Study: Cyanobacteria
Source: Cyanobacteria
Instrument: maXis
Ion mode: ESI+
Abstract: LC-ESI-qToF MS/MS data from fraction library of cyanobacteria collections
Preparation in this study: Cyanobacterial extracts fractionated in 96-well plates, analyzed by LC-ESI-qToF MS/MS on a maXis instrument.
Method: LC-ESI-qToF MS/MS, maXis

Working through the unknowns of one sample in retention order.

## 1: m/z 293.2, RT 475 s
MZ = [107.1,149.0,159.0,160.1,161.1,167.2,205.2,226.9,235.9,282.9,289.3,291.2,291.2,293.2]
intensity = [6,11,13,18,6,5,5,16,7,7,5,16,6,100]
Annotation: Best ion formula, uncertain: C14H33N2O4+. A better scan would help confirm this.

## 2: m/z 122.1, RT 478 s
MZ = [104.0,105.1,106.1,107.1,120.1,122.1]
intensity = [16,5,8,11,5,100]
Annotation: The ion is C8H12N+.

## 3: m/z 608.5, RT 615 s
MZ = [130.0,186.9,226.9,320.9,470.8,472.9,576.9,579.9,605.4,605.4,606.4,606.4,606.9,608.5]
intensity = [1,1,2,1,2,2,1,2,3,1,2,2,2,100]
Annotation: Best ion formula, uncertain: C34H67NNaO6+. This ion alone may not settle the call.

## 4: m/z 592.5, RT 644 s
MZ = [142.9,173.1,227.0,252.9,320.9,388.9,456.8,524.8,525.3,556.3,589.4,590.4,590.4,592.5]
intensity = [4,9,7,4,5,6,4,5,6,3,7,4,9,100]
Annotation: Best ion formula, uncertain: C34H67NNaO5+. This ion alone may not settle the call.

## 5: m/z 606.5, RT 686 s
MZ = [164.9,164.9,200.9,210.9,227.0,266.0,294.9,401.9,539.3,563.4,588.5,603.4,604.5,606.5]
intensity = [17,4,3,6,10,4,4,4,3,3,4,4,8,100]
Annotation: Best ion formula, uncertain: C35H69NNaO5+. This ion alone may not settle the call.
